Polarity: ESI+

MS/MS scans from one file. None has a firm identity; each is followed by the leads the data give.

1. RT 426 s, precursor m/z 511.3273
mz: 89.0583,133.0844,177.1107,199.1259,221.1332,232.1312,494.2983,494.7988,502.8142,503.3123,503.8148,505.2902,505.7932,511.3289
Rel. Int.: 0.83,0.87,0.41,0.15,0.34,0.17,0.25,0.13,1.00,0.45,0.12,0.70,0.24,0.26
Precursor loses NH3 to 494.2983. Small ions: 89.0583 C4H9O2+. Possible markers: 89.0583 (polyethylene glycol unit).

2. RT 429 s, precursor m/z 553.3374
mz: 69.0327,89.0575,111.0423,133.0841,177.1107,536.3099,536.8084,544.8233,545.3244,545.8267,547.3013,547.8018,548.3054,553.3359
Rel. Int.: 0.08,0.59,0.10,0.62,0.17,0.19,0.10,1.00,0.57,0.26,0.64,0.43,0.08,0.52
Precursor loses NH3 to 536.3099.

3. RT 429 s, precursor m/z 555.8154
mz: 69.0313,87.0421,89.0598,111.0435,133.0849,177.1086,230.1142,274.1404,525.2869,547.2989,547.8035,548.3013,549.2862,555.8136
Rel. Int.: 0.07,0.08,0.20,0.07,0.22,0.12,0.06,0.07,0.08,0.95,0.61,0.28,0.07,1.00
Small ions: 133.0849 C6H13O3+, 111.0435 C6H7O2+, 89.0598 C4H9O2+, 87.0421 C4H7O2+. Possible markers: 133.0849 (polyethylene glycol unit), 89.0598 (polyethylene glycol unit).

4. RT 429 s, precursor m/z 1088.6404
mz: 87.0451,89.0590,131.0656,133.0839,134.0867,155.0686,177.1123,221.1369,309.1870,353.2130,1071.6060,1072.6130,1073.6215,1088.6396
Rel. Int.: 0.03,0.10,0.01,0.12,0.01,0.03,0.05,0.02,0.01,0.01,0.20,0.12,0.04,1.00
Precursor loses NH3 to 1071.6060. Small ions: 89.0590 C4H9O2+. Possible markers: 89.0590 (polyethylene glycol unit).

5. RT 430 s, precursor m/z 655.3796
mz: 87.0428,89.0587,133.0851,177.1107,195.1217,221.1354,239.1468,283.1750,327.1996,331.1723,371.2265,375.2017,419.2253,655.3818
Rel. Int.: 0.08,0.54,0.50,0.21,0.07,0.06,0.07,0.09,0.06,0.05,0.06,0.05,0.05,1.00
Small ions: 133.0851 C6H13O3+, 89.0587 C4H9O2+, 87.0428 C4H7O2+. Possible markers: 133.0851 (polyethylene glycol unit), 89.0587 (polyethylene glycol unit).

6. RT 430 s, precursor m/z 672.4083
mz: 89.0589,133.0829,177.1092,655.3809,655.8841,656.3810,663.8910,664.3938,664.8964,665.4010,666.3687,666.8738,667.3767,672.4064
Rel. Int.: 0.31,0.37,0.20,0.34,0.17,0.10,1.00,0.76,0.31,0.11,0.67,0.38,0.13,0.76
Small ions: 89.0589 C4H9O2+. Possible markers: 89.0589 (polyethylene glycol unit).

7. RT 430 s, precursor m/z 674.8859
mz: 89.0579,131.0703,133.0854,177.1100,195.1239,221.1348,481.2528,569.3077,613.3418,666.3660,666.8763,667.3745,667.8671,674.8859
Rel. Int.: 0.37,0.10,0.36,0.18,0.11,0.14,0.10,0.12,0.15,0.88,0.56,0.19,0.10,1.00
Small ions: 133.0854 C6H13O3+, 89.0579 C4H9O2+. Possible markers: 133.0854 (polyethylene glycol unit), 89.0579 (polyethylene glycol unit).

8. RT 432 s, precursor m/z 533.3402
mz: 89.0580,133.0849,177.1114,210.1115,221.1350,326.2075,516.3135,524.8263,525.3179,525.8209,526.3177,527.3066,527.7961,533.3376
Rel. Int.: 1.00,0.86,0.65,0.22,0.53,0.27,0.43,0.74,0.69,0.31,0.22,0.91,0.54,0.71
Small ions: 133.0849 C6H13O3+, 89.0580 C4H9O2+. Possible markers: 133.0849 (polyethylene glycol unit), 89.0580 (polyethylene glycol unit).
